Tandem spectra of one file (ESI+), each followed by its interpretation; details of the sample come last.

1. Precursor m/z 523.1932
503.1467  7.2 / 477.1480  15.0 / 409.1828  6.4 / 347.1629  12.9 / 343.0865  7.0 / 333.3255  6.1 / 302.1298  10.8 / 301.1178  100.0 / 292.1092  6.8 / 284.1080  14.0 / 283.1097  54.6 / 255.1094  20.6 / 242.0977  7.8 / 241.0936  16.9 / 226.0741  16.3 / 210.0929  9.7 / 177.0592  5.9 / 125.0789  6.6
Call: Mass differences fit C2H6O to 477.1480, C6H8O6 to 347.1629. It comes off at 3.3 min.

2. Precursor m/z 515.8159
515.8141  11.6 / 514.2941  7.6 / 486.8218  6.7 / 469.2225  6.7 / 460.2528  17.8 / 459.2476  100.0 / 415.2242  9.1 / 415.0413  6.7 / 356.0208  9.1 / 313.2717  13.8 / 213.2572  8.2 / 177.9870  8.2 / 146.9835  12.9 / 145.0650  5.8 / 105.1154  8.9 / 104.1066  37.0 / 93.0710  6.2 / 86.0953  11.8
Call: Fragments with one fitting formula: 104.1066 C5H14NO+, 93.0710 C7H9+, 86.0953 C5H12N+. Commonly read as 104.1066 (choline), though other structures fit. It comes off at 6.2 min.

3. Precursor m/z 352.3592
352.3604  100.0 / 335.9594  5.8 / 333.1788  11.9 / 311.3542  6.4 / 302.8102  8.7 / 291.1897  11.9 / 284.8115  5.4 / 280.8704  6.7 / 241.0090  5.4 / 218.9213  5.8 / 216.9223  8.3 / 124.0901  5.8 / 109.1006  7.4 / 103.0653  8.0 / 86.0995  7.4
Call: Ion formula probably C23H46NO+. A better scan would help confirm this. It comes off at 8.4 min.

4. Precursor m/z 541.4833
539.1898  10.3 / 538.3418  10.9 / 524.4827  18.9 / 523.4698  73.1 = C33H63O4+ loss of H2O / 523.4050  10.3 / 446.3888  12.1 / 422.0226  11.2 / 374.0509  9.1 / 336.9232  19.5 / 314.2781  24.2 / 313.2755  66.9 = C19H37O3+ / 287.2515  12.4 / 286.2487  23.6 / 285.2443  100.0 = C17H33O3+ / 258.2074  9.4 / 217.0946  10.9 / 195.1015  9.7 = C11H15O3+ / 82.9436  9.4
Call: C33H65O5+; most likely C33H64O5 as [M+H]+. No structure assigned. Class: Glycerolipids. (p = 0.74). It comes off at 9.4 min.

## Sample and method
Source: Homo sapiens
Acquired on: impact
Clinical group: healthy
Extract: ethanol-water (9:1)
Method: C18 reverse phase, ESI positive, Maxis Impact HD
Material: feces
Time: day 6
Project: Malawi Legume Study
